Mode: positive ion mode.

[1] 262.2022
109.103 128 C8H13+, 123.080 89 C8H11O+, 127.112 197 C8H15O+, 169.120 89 C10H17O2+, 191.144 117 C13H19O+, 209.152 181 C13H21O2+, 227.163 1000 C13H23O3+, 228.105 86, 243.136 93, 262.201 170 C13H28NO4+ (precursor)
Identity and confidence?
Best ion formula, uncertain: C13H28NO4+. (p = 0.50). Elutes at 2.9 min.

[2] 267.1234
128.069 84, 159.078 158, 161.096 96 C11H13O+, 176.090 94, 187.078 185 C12H11O2+, 199.070 91, 208.111 94, 249.113 1000 C14H17O4+, 249.148 216, 250.116 146
What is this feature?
Composition C14H19O5+; not identified further. A better scan would help confirm this. (p = 0.96). Elutes at 2.9 min.

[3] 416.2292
115.038 22 C5H7O3+, 123.118 60 C9H15+, 159.068 40, 177.112 23 C8H17O4+, 202.108 323 C9H16NO4+, 203.110 49, 216.122 178 C10H18NO4+, 221.139 21 C10H21O5+, 228.122 32 C11H18NO4+, 416.228 1000 C20H34NO8+ (precursor)
Annotation?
Best ion formula, uncertain: C20H34NO8+. (p = 0.51). Elutes at 2.6 min.

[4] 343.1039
97.028 72 C5H5O2+, 99.044 71 C5H7O2+, 155.075 77, 163.074 162 C10H11O2+, 181.050 1000 C9H9O4+, 182.053 129, 199.060 141 C9H11O5+, 291.200 71, 325.095 228 C15H17O8+, 343.102 62 C15H19O9+ (precursor)
Identity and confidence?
Best ion formula, uncertain: C15H19O9+. (p = 0.67). Elutes at 2.9 min.

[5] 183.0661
81.068 140 C6H9+, 93.071 117 C7H9+, 95.047 198, 97.051 132, 123.044 218 C7H7O2+, 123.085 128, 140.045 210, 155.018 113, 155.070 572 C8H11O3+, 183.065 1000 C9H11O4+ (precursor)
Which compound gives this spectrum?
C9H11O4+; most likely C9H10O4 as [M+H]+. No structure assigned. (p = 0.77). Elutes at 2.6 min.
Chance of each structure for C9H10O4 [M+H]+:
- 0.11 6-methyl-1,3a,6,8a-tetrahydrofuro[3,4-c]oxepine-3,4-dione, CC1C=CC2COC(=O)C2C(=O)O1
- 0.07 2-hydroxy-4,6-dimethoxybenzaldehyde, COc1cc(O)c(C=O)c(OC)c1
- 0.05 Syringaldehyde, COc1cc(C=O)cc(OC)c1O
- 0.77 other

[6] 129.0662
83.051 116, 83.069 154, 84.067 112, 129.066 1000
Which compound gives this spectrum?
Best ion formula, uncertain: C5H9N2O2+. A better scan would help confirm this. Elutes at 2.8 min.

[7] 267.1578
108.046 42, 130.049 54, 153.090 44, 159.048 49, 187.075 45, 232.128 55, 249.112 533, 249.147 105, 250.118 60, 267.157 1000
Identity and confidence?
Best ion formula, uncertain: C15H23O4+. A better scan would help confirm this. Elutes at 2.7 min.

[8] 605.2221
233.119 98 C14H17O3+, 249.115 200, 250.117 132, 251.113 191 C10H19O7+, 341.163 86 C17H25O7+, 397.059 100, 429.229 98, 571.224 93, 602.720 95, 605.222 1000 C28H38NaO13+ (precursor)
What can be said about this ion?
Best ion formula, uncertain: C28H38NaO13+. A better scan would help confirm this. (p = 0.81). Elutes at 2.7 min.

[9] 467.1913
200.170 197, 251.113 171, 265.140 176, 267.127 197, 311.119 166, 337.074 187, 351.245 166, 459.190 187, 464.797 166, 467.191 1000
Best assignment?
Best ion formula, uncertain: C21H32NaO10+. This ion alone may not settle the call. Much of the strong signal is not assigned to this ion. Elutes at 2.6 min.

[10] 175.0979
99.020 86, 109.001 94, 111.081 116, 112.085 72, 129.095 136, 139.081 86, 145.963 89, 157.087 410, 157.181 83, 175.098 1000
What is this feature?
Composition C8H15O4+; not identified further. A better scan would help confirm this. Elutes at 2.7 min.

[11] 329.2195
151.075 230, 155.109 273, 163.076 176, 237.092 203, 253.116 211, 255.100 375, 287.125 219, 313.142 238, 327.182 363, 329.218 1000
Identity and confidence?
Best ion formula, uncertain: C15H29N4O4+. A better scan would help confirm this. Much of the strong signal is not assigned to this ion. Elutes at 2.9 min.

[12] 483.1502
181.050 1000 C9H9O4+, 182.046 163, 183.056 126, 199.062 141 C9H11O5+, 203.040 95 C4H11O9+, 231.066 158 C13H11O4+, 283.084 107 C13H15O7+, 325.093 134 C15H17O8+, 343.102 204 C15H19O9+, 344.108 155
Annotation?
[M+H]+ of C22H26O12; a weak lead is 4-Hydroxy-2-methoxyphenol 1-O-(6-O-syringoyl)glucoside, COc1cc(O)ccc1OC1OC(COC(=O)c2cc(OC)c(O)c(OC)c2)C(O)C(O)C1O or something close to it. Class: Tannins. A better scan would help confirm this. (p = 0.51). Elutes at 2.9 min.
Chance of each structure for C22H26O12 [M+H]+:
- 0.19 4-Hydroxy-2-methoxyphenol 1-O-(6-O-syringoyl)glucoside, COc1cc(O)ccc1OC1OC(COC(=O)c2cc(OC)c(O)c(OC)c2)C(O)C(O)C1O
- 0.16 COc1cc(OC2OC(COC(=O)c3cc(OC)c(O)c(OC)c3)C(O)C(O)C2O)ccc1O
- 0.65 other

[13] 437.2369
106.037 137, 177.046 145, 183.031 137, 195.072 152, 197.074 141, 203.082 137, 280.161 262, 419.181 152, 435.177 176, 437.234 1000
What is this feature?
Best ion formula, uncertain: C18H38NaO10+. This ion alone may not settle the call. Elutes at 2.6 min.

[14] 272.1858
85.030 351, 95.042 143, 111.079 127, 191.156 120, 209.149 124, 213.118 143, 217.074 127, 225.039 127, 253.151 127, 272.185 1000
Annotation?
Best ion formula, uncertain: C14H26NO4+. A better scan would help confirm this. Elutes at 2.8 min.

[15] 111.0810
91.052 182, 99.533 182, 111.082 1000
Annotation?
Composition C7H11O+; not identified further. A better scan would help confirm this. Elutes at 2.8 min.

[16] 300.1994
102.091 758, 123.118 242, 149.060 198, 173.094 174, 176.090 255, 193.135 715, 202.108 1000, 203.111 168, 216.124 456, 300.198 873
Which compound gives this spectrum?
Small ions: 123.118 C9H15+. No confident formula. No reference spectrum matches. Elutes at 2.6 min.

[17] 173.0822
84.912 333, 85.064 411 C5H9O+, 109.065 192 C7H9O+, 113.097 227, 127.019 227, 127.076 1000 C7H11O2+, 128.076 199, 129.095 184, 155.071 745 C8H11O3+, 173.080 234 C8H13O4+ (precursor)
Identity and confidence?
C8H13O4+; most likely C8H12O4 as [M+H]+. No structure assigned. A better scan would help confirm this. (p = 0.85). Elutes at 2.9 min.

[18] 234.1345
83.078 39, 155.070 59 C8H11O3+, 169.100 38, 173.080 221 C8H13O4+, 174.081 38, 217.069 60, 217.107 1000 C10H17O5+, 218.110 174, 219.106 54, 219.144 37
What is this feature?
Tentatively Lactone G (AA-DEG), O=C1CCCCC(=O)OCCOCCO1 (C10H16O5, [M+NH4]+). A better scan would help confirm this. (p = 0.60). Elutes at 2.8 min.
Chance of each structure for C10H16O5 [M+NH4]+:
- 0.60 Lactone G (AA-DEG), O=C1CCCCC(=O)OCCOCCO1
- 0.03 6-(2-ethenoxyethoxy)-6-oxohexanoic acid, C=COCCOC(=O)CCCCC(=O)O
- 0.37 other

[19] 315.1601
131.047 150, 149.059 293 C9H9O2+, 211.075 533 C14H11O2+, 212.075 108, 225.090 208 C15H13O2+, 237.090 242 C16H13O2+, 241.087 81 C15H13O3+, 279.139 1000 C19H19O2+, 280.139 161, 297.148 190 C19H21O3+
What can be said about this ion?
C19H23O4+; most likely C19H22O4 as [M+H]+. No structure assigned. (p = 0.80). Elutes at 2.8 min.
Chance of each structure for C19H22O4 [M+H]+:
- 0.11 Oc1ccc2cc1Oc1ccc(cc1)CCC(O)CC(O)CC2
- 0.89 other

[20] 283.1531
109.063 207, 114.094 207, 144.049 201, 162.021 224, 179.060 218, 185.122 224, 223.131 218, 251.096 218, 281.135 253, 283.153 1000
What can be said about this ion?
Best ion formula, uncertain: C15H23O5+. Much of the strong signal is not assigned to this ion. Elutes at 2.5 min.

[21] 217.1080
101.062 18 C5H9O2+, 111.044 77 C6H7O2+, 129.055 34 C6H9O3+, 155.070 164 C8H11O3+, 156.076 15, 173.040 14, 173.081 278 C8H13O4+, 174.085 21, 199.095 33 C10H15O4+, 217.108 1000 C10H17O5+ (precursor)
Which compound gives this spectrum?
Tentatively Lactone G (AA-DEG), O=C1CCCCC(=O)OCCOCCO1 (C10H16O5, [M+H]+). A better scan would help confirm this. (p = 0.58). Elutes at 2.7 min.
Chance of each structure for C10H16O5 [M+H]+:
- 0.58 Lactone G (AA-DEG), O=C1CCCCC(=O)OCCOCCO1
- 0.42 other

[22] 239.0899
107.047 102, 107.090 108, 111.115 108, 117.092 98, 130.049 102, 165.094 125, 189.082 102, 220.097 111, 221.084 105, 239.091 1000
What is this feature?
Best ion formula, uncertain: C10H16NaO5+. This ion alone may not settle the call. Elutes at 2.8 min.

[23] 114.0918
78.095 62, 87.080 98 C5H11O+, 114.091 1000 C6H12NO+ (precursor)
What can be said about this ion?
Best ion formula, uncertain: C6H12NO+. A better scan would help confirm this. (p = 0.90). Elutes at 2.8 min.

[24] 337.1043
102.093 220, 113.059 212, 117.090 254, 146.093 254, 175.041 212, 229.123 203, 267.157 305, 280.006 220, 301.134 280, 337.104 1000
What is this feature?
Best ion formula, uncertain: C18H18NaO5+. This ion alone may not settle the call. Much of the strong signal is not assigned to this ion. Elutes at 2.7 min.

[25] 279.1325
132.078 43 C7H11NNa+, 151.050 73, 151.118 36, 152.033 38, 153.017 33, 169.061 247, 170.061 41 C11H8NO+, 262.107 89 C12H17NNaO4+, 263.134 40, 279.133 1000 C12H20N2NaO4+ (precursor)
Annotation?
C12H20N2NaO4+; most likely C12H20N2O4 as [M+Na]+. No structure assigned. This ion alone may not settle the call. (p = 0.90). Elutes at 2.8 min.

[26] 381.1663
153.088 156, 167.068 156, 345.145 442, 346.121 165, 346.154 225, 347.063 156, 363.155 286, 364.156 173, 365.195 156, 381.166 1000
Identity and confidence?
Precursor loses H2O to 363.155, 2 H2O to 345.145. Tentative formulas, best first: C15H29N2O7S+ (81% of fragment height). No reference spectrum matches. Elutes at 2.8 min.

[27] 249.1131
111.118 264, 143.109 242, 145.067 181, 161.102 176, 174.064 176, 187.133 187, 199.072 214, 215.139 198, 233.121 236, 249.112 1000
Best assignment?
Best ion formula, uncertain: C14H17O4+. A better scan would help confirm this. Much of the strong signal is not assigned to this ion. Elutes at 2.9 min.

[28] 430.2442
114.090 89 C6H12NO+, 173.081 102 C8H13O4+, 178.112 85, 183.112 89, 184.078 94 C12H10NO+, 230.141 659 C11H20NO4+, 231.145 245, 232.153 85 C11H22NO4+, 256.157 200 C13H22NO4+, 430.247 1000 C21H36NO8+ (precursor)
What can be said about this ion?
Tentatively COC(=O)CCC(=O)OCCN1C(C)(C)CC(OC(=O)CCC(=O)OC)CC1(C)C (C21H35NO8, [M+H]+). A better scan would help confirm this. (p = 0.53). Elutes at 2.9 min.
Chance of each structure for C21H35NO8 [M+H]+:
- 0.53 COC(=O)CCC(=O)OCCN1C(C)(C)CC(OC(=O)CCC(=O)OC)CC1(C)C
- 0.47 other

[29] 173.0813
85.065 533 C5H9O+, 109.062 302, 127.074 947 C7H11O2+, 129.081 173, 135.049 151, 154.097 133, 155.023 133, 155.071 1000 C8H11O3+, 155.108 151, 173.080 698 C8H13O4+ (precursor)
Best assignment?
C8H13O4+; most likely C8H12O4 as [M+H]+. No structure assigned. A better scan would help confirm this. (p = 0.89). Elutes at 2.5 min.

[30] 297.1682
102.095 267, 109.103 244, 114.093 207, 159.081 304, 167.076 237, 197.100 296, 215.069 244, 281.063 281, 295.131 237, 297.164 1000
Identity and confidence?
Small ions: 109.103 C8H13+. No confident formula. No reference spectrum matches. Elutes at 2.7 min.

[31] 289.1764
129.067 546 C5H9N2O2+, 130.050 329 C5H8NO3+, 163.074 283 C10H11O2+, 172.130 296, 174.079 421, 188.090 257 C8H14NO4+, 253.152 276 C13H21N2O3+, 271.128 276, 271.165 1000 C13H23N2O4+, 289.172 559
What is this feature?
C13H25N2O5+; most likely C13H24N2O5 as [M+H]+. No structure assigned. Class: Carboxylic acids and derivatives. A better scan would help confirm this. (p = 0.92). Elutes at 2.6 min.
Chance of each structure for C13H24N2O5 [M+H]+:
- 0.16 5-amino-2-(3-hydroxyoctanoylamino)-5-oxopentanoic acid, CCCCCC(O)CC(=O)NC(CCC(N)=O)C(=O)O (in silico)
- 0.06 CCCCC(C)(O)CC(=O)NC(CCC(N)=O)C(=O)O
- 0.78 other

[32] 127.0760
83.040 116, 85.065 459 C5H9O+, 109.067 58, 109.104 164, 127.076 1000 C7H11O2+ (precursor)
Annotation?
Best ion formula, uncertain: C7H11O2+. (p = 0.57). Elutes at 2.6 min.

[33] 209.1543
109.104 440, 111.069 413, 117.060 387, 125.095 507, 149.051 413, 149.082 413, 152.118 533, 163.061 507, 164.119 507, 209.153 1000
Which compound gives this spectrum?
Best ion formula, uncertain: C13H21O2+. Elutes at 2.7 min.

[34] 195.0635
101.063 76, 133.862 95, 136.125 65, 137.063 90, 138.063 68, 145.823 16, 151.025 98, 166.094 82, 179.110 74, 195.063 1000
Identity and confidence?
Composition C8H12NaO4+; not identified further. This ion alone may not settle the call. Elutes at 2.5 min.

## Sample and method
Sample origin: Homo sapiens
MS platform: maXis
Preparation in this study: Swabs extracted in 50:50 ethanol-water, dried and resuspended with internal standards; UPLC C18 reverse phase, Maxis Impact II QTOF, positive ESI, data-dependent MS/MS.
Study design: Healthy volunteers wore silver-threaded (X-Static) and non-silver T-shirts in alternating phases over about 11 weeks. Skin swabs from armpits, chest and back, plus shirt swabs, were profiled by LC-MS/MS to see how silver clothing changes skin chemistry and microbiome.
Time: Week 11
Clinical group: healthy
Method: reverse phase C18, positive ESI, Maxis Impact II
Material: skin swab, armpit
Data set: Lululemon clothes study
MassIVE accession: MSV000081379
